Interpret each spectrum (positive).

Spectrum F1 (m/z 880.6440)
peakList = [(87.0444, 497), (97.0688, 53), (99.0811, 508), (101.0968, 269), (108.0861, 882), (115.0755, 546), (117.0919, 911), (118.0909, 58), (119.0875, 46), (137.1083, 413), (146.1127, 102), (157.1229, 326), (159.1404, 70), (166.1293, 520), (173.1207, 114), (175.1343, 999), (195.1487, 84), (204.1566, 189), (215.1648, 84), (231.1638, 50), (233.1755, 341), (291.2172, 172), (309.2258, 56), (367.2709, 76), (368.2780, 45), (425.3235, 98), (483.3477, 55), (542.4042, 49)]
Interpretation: Fragments with one fitting formula: 137.1083 C8H13N2+, 87.0444 C4H7O2+. RT = 559 s

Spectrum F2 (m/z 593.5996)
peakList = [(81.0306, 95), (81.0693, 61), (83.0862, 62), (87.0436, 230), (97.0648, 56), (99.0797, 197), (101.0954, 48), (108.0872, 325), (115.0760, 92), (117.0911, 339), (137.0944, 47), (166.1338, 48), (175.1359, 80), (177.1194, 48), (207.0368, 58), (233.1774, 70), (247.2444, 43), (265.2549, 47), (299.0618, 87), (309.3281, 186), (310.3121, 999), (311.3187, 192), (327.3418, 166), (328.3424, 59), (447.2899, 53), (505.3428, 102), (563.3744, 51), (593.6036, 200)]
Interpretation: Ion formula probably C38H77N2O2+. A better scan would help confirm this. RT = 562 s.
Peak formulas, by exact mass: m/z 81.0693 C6H9+; m/z 83.0862 C6H11+; m/z 87.0436 C4H7O2+; m/z 97.0648 C6H9O+; m/z 99.0797 C6H11O+; m/z 101.0954 C6H13O+; m/z 115.0760 C6H11O2+; m/z 117.0911 C6H13O2+; m/z 247.2444 C18H31+; m/z 265.2549 C18H33O+; m/z 309.3281 C20H41N2+; m/z 310.3121 C20H40NO+; m/z 593.6036 precursor
Structure candidates for C38H76N2O2 [M+H]+, most likely first: 0.27 CCCCCCCCCCCCCCCCCC(=O)NCCNC(=O)CCCCCCCCCCCCCCCCC; 0.05 CC(C)CCCCCCCCCCCCCCC(=O)NCCNC(=O)CCCCCCCCCCCCCCC(C)C; 0.68 something else

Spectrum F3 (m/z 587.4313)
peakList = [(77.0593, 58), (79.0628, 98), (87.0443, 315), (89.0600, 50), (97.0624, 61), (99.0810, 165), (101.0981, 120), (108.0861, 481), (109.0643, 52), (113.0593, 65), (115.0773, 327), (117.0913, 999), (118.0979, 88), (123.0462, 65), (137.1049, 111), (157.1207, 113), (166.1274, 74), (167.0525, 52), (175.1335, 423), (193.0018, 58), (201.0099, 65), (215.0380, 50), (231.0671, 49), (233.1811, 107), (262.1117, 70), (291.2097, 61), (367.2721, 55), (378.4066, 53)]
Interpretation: Fragments with one fitting formula: 118.0979 C4H12N3O+, 89.0600 C4H9O2+, 87.0443 C4H7O2+, 77.0593 C3H9O2+. RT = 561 s

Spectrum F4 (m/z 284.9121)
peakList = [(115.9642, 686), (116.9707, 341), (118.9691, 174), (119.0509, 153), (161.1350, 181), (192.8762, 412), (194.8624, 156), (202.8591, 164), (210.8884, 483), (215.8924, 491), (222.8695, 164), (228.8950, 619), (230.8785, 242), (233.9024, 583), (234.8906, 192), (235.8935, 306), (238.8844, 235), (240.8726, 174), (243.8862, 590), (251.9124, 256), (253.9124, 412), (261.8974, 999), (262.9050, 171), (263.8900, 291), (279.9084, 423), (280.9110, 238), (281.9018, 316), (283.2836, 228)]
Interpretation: Reads as inorganic or metal-containing ion. A better scan would help confirm this. RT = 557 s

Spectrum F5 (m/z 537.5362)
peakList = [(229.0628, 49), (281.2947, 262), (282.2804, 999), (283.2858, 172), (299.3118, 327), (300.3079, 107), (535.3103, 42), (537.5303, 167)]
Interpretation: Ion C34H69N2O2+, likely [M+H]+ of C34H68N2O2; structure open. A better scan would help confirm this. RT = 554 s.
Peak formulas, by exact mass: m/z 281.2947 C18H37N2+; m/z 282.2804 C18H36NO+
Structure candidates for C34H68N2O2 [M+H]+, most likely first: 0.17 N-[2-(hexadecanoylamino)ethyl]hexadecanamide, CCCCCCCCCCCCCCCC(=O)NCCNC(=O)CCCCCCCCCCCCCCC; 0.05 2-hexyl-N-[2-(2-hexyldecanoylamino)ethyl]decanamide, CCCCCCCCC(CCCCCC)C(=O)NCCNC(=O)C(CCCCCC)CCCCCCCC; 0.78 something else

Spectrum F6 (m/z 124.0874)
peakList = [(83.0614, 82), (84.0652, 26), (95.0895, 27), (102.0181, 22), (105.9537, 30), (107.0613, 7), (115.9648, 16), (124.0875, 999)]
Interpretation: Ion formula C6H10N3+; adduct and structure open. RT = 556 s

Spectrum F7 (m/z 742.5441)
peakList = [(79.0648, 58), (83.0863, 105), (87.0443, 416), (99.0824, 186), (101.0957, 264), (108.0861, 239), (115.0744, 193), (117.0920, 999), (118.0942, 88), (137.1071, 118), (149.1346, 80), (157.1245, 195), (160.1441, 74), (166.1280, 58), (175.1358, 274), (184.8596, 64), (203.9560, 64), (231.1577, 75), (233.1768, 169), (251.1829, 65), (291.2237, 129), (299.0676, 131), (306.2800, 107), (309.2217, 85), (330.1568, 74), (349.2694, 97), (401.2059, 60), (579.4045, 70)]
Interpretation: Fragments with one fitting formula: 160.1441 C7H18N3O+, 117.0920 C6H13O2+, 87.0443 C4H7O2+, 83.0863 C6H11+. RT = 558 s

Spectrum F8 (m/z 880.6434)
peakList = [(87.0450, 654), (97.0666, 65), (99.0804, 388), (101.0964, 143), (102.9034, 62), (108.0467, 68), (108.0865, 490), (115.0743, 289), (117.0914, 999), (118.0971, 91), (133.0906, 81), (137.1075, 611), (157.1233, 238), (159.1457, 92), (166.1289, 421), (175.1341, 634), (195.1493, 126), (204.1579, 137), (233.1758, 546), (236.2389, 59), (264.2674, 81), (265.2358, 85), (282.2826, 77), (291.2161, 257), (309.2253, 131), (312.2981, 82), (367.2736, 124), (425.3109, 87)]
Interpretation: Fragments with one fitting formula: 137.1075 C8H13N2+, 87.0450 C4H7O2+. RT = 558 s

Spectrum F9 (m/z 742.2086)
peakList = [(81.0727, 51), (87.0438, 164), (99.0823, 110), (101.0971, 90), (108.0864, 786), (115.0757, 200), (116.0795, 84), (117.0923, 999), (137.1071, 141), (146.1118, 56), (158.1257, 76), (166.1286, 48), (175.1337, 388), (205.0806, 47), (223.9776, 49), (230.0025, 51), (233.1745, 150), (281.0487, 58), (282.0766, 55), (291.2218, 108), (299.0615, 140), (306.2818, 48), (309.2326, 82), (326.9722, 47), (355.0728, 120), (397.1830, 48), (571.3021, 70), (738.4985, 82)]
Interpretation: Fragments with one fitting formula: 117.0923 C6H13O2+, 101.0971 C6H13O+, 87.0438 C4H7O2+. RT = 560 s

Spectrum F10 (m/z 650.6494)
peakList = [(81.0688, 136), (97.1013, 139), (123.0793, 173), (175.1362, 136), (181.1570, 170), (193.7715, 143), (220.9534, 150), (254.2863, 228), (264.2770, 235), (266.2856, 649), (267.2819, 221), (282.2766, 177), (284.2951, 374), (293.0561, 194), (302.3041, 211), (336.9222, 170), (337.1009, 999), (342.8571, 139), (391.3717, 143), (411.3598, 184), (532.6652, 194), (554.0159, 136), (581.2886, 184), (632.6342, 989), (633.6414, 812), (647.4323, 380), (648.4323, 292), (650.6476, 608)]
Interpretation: Ion formula C42H84NO3+; adduct and structure open. RT = 555 s

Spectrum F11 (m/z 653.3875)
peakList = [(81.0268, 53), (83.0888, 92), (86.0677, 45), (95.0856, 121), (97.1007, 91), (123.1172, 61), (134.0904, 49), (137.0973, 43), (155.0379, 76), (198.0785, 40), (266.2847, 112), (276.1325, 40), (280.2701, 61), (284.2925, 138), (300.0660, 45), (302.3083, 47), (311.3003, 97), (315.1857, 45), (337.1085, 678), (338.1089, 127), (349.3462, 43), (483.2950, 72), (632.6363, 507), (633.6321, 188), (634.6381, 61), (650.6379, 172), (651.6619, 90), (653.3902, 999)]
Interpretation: Fragments with one fitting formula: 137.0973 C9H13O+, 123.1172 C9H15+, 97.1007 C7H13+, 95.0856 C7H11+. RT = 554 s

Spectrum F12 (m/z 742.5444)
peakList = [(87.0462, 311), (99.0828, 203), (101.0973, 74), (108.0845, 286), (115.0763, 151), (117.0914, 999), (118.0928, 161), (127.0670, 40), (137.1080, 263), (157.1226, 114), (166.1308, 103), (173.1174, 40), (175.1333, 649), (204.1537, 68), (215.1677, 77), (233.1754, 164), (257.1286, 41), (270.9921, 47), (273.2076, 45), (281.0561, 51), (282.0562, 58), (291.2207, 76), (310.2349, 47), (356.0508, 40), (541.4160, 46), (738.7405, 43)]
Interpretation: Fragments with one fitting formula: 137.1080 C8H13N2+, 115.0763 C6H11O2+, 101.0973 C6H13O+. RT = 559 s

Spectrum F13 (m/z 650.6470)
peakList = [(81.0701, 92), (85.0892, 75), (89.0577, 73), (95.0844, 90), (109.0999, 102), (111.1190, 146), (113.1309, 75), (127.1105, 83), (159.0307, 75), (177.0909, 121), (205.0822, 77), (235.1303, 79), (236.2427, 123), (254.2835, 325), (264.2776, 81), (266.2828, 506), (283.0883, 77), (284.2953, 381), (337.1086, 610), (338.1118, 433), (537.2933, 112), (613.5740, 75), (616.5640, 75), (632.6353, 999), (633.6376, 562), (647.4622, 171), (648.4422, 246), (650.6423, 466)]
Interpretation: Ion C42H84NO3+, likely [M+H]+ of C42H83NO3; structure open. RT = 560 s

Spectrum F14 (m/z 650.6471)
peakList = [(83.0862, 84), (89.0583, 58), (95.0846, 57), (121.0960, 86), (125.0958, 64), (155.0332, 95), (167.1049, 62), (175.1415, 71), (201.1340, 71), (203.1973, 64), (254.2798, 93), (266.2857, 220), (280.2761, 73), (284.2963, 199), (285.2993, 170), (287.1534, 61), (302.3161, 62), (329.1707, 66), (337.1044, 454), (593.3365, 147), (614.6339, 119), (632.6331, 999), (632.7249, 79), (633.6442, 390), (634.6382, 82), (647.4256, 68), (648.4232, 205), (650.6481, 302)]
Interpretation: Likely the lipid Cer 42:1;O2 (C42H83NO3, [M+H]+). RT = 557 s.
Peak formulas, by exact mass: m/z 83.0862 C6H11+; m/z 125.0958 C8H13O+; m/z 266.2857 C18H36N+; m/z 284.2963 C18H38NO+; m/z 632.6331 C42H82NO2+; m/z 650.6481 precursor

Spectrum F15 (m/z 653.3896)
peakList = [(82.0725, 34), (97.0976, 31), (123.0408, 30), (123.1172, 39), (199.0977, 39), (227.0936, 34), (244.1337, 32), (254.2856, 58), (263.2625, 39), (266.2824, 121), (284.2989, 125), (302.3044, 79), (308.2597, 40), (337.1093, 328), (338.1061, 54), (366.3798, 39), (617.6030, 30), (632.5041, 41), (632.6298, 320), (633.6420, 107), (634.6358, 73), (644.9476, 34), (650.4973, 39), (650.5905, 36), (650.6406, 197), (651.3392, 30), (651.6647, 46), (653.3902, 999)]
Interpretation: Fragments with one fitting formula: 123.1172 C9H15+. RT = 555 s

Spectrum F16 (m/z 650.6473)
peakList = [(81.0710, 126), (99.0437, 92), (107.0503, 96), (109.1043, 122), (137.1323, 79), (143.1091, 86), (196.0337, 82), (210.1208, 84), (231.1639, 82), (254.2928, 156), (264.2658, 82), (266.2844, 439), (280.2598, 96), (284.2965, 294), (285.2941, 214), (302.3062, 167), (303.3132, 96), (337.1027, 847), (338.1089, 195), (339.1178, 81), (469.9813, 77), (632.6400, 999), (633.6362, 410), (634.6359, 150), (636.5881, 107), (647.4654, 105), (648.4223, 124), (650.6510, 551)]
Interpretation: Ion C42H84NO3+, likely [M+H]+ of C42H83NO3; structure open. RT = 558 s

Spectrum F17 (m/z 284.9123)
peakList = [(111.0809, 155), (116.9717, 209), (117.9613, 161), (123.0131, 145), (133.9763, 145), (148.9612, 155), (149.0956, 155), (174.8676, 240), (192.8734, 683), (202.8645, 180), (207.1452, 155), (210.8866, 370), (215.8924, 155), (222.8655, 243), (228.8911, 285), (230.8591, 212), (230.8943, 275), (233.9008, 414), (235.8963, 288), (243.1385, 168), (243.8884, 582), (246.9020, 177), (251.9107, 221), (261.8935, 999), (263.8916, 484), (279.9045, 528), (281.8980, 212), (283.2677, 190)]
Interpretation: Reads as inorganic or metal-containing ion. A better scan would help confirm this. RT = 555 s

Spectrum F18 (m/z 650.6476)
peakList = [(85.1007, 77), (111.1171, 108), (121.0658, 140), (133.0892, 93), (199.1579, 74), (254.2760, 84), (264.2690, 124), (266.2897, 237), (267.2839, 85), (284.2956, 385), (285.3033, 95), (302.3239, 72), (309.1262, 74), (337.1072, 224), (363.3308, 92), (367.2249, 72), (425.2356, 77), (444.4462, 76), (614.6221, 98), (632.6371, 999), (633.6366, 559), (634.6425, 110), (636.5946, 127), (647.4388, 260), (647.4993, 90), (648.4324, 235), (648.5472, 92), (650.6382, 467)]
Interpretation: Ion C42H84NO3+, likely [M+H]+ of C42H83NO3; structure open. Class: Sphingolipids. RT = 559 s.
Peak formulas, by exact mass: m/z 85.1007 C6H13+; m/z 111.1171 C8H15+; m/z 121.0658 C8H9O+; m/z 264.2690 C18H34N+; m/z 284.2956 C18H38NO+; m/z 614.6221 C42H80NO+; m/z 632.6371 C42H82NO2+

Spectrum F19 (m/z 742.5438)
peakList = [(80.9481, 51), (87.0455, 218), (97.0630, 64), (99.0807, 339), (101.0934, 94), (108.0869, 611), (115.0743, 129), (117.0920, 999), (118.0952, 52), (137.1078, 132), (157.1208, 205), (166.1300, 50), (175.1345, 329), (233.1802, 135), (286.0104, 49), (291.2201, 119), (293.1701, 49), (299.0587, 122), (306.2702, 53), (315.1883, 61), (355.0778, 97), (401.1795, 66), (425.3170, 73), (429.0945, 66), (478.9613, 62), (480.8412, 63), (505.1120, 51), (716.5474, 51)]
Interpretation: Fragments with one fitting formula: 137.1078 C8H13N2+, 117.0920 C6H13O2+, 87.0455 C4H7O2+. RT = 557 s

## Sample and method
Organism or sample type: Homo sapiens
Instrument: maXis
Run details: material: stool; treatment: antibiotic use within <6 months; extract: 90% EtOH; clinical group: vaginal birth
Study: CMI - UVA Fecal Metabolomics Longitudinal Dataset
